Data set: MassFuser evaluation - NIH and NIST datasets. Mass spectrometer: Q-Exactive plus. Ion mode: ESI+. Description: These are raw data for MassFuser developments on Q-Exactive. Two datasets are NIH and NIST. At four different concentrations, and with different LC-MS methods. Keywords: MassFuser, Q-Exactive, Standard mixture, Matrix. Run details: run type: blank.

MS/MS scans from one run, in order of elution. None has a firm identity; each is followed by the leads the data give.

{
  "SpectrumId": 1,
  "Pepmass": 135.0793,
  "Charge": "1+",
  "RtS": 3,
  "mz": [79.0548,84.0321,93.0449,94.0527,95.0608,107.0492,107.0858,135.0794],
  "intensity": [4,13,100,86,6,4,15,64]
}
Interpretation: No confident formula. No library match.

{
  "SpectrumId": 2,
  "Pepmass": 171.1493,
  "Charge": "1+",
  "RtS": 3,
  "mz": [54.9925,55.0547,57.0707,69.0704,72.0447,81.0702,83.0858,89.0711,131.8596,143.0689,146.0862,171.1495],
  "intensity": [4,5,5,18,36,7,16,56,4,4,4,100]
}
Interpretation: Tentatively 3-Cyclohexyl-1,1-dimethylurea, CN(C)C(=O)NC1CCCCC1 (C9H18N2O, [M+H]+).
Structure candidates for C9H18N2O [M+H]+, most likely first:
- 3-Cyclohexyl-1,1-dimethylurea, CN(C)C(=O)NC1CCCCC1 0.70
- not listed 0.30
Annotated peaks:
- 55.0547: C4H7+
- 57.0707: C4H9+
- 69.0704: C5H9+
- 72.0447: C3H6NO+
- 81.0702: C6H9+
- 83.0858: C6H11+
- 89.0711: C3H9N2O+
- 171.1495: C9H19N2O+ precursor

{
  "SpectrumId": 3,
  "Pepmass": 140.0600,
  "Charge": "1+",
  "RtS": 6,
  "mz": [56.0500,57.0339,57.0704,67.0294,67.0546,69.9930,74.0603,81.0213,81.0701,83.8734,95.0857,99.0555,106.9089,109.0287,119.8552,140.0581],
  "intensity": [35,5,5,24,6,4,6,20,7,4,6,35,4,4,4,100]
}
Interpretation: No confident formula. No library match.

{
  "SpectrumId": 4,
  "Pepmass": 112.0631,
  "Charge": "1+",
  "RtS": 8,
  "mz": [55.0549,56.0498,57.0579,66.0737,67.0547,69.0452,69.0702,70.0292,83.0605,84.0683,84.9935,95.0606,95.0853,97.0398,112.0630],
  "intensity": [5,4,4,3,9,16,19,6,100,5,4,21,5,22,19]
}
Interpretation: No confident formula. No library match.

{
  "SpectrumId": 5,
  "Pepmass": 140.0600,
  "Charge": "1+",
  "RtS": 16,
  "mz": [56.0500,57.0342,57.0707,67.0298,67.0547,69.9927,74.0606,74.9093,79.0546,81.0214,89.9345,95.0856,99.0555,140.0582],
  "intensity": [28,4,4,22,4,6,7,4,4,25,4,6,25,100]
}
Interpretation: No confident formula. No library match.

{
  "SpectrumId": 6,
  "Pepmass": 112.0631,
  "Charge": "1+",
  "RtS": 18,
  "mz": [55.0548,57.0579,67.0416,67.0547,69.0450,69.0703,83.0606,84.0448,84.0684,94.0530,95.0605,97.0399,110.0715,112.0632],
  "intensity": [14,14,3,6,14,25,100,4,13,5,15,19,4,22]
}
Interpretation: Mass differences fit CO to 84.0684. No confident formula. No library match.

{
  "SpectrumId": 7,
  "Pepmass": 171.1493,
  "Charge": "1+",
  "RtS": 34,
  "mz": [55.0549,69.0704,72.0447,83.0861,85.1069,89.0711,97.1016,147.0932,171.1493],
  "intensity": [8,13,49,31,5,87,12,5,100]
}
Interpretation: C9H19N2O+; most likely C9H18N2O as [M+H]+. No structure assigned.
Structure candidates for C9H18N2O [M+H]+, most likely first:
- 3-Cyclohexyl-1,1-dimethylurea, CN(C)C(=O)NC1CCCCC1 0.27
- not listed 0.73
Annotated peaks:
- 55.0549: C4H7+
- 69.0704: C5H9+
- 72.0447: C3H6NO+
- 83.0861: C6H11+
- 89.0711: C3H9N2O+
- 97.1016: C7H13+
- 171.1493: C9H19N2O+ precursor

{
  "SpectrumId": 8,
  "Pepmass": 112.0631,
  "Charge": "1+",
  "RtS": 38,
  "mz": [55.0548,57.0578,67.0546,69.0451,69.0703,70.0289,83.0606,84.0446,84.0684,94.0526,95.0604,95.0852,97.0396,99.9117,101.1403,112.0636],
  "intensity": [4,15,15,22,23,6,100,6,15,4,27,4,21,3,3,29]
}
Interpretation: Mass differences fit CO to 84.0684. No confident formula. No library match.

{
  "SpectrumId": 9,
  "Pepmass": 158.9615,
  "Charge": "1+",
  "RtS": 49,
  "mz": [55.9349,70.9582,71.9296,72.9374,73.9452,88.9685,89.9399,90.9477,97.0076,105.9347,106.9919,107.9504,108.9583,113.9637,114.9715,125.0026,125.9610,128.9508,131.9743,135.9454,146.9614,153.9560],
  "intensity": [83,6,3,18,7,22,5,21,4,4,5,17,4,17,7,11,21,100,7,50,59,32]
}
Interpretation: Likely inorganic or metal-containing ion.

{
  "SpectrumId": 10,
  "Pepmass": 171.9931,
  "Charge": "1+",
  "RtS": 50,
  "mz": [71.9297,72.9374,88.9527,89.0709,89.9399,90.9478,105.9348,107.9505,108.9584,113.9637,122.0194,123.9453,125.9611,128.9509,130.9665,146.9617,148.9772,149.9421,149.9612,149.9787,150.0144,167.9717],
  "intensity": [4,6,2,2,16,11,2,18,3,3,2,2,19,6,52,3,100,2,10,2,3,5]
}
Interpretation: Likely inorganic or metal-containing ion.

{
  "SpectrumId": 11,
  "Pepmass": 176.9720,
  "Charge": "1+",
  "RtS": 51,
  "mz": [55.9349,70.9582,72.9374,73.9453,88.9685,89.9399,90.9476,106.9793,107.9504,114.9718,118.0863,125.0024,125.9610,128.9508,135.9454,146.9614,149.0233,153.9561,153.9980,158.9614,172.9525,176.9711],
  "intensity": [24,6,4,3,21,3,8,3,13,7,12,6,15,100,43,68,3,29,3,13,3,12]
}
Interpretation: Likely inorganic or metal-containing ion.

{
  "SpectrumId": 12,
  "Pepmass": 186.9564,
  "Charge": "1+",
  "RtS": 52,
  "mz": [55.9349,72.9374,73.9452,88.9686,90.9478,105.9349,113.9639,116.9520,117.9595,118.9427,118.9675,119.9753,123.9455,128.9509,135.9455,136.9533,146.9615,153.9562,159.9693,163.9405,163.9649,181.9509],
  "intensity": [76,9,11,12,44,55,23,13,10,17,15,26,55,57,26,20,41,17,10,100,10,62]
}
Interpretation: Likely inorganic or metal-containing ion.

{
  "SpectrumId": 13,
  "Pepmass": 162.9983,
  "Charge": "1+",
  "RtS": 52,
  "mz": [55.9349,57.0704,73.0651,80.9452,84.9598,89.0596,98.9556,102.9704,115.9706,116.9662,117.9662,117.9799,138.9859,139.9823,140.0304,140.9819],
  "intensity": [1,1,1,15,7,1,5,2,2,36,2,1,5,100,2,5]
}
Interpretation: Likely inorganic or metal-containing ion.

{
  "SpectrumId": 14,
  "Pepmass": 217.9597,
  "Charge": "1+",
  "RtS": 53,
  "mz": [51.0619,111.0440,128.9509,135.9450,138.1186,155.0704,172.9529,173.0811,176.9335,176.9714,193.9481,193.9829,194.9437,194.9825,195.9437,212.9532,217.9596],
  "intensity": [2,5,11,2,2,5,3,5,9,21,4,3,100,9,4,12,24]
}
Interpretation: Likely inorganic or metal-containing ion.

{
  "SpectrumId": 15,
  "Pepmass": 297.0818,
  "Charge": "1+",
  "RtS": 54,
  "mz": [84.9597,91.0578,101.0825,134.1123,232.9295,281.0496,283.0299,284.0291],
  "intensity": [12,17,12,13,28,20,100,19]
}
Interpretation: Likely metal adduct ion.

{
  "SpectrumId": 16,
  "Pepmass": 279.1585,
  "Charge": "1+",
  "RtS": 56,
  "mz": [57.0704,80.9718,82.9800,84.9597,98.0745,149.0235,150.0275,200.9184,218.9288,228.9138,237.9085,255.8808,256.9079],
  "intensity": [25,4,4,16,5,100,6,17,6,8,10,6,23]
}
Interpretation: [M+H]+ of C16H22O4; probably Dibutyl phthalate, CCCCOC(=O)c1ccccc1C(=O)OCCCC or a near isomer. Class: Benzene and substituted derivatives.
Structure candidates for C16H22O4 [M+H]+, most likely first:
- Dibutyl phthalate, CCCCOC(=O)c1ccccc1C(=O)OCCCC 0.70
- Diisobutyl phthalate, CC(C)COC(=O)c1ccccc1C(=O)OCC(C)C 0.10
- not listed 0.20
Annotated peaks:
- 57.0704: C4H9+
- 149.0235: C8H5O3+

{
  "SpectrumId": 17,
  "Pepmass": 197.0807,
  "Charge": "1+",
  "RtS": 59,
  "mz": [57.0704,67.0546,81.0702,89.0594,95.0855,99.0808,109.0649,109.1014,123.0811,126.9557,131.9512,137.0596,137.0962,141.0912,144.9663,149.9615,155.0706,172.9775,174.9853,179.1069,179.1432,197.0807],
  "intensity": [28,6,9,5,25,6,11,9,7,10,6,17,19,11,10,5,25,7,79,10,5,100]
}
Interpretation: C10H13O4+; most likely C10H12O4 as [M+H]+. No structure assigned.
Structure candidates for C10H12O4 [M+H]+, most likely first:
- Cantharidin, CC12C(=O)OC(=O)C1(C)C1CCC2O1 0.39
- CC(=O)OC12C=CC(=O)CC1OCC2 0.03
- not listed 0.58
Annotated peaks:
- 57.0704: C4H9+
- 67.0546: C5H7+
- 81.0702: C6H9+
- 89.0594: C4H9O2+
- 95.0855: C7H11+
- 99.0808: C6H11O+
- 109.0649: C7H9O+
- 109.1014: C8H13+
- 123.0811: C8H11O+
- 137.0596: C8H9O2+
- 141.0912: C8H13O2+
- 155.0706: C8H11O3+
- 197.0807: C10H13O4+ precursor

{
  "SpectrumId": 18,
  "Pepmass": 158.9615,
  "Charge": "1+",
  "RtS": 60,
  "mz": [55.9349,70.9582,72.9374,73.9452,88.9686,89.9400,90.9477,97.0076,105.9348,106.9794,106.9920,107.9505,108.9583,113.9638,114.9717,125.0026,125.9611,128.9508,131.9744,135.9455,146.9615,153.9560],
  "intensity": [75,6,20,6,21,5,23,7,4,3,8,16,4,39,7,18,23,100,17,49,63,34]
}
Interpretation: Likely inorganic or metal-containing ion.

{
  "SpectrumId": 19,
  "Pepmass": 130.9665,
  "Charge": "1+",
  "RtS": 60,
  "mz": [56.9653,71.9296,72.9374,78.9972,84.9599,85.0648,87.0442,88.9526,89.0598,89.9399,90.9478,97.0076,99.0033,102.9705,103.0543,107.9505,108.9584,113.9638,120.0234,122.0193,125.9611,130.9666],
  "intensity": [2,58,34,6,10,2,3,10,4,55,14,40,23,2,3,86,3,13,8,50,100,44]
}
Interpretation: Reads as iron adduct ion (FeC2H5NO2+).

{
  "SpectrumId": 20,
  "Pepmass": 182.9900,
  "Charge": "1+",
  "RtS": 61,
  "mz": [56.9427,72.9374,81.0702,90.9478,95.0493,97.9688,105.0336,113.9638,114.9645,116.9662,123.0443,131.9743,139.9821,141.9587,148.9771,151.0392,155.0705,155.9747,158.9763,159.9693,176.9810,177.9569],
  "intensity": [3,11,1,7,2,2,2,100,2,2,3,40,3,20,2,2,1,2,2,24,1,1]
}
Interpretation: Likely inorganic or metal-containing ion.

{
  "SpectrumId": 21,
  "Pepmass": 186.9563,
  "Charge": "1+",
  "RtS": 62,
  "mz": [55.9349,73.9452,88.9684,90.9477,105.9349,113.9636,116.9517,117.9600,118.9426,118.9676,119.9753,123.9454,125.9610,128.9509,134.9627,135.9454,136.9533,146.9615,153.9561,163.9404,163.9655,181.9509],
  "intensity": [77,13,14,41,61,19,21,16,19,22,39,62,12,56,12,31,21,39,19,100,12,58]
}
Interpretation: Likely inorganic or metal-containing ion.

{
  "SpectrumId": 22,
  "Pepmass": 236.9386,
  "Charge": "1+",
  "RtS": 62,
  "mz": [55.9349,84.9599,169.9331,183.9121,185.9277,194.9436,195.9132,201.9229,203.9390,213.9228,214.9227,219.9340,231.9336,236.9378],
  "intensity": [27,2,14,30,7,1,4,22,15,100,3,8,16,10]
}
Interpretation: Likely inorganic or metal-containing ion.
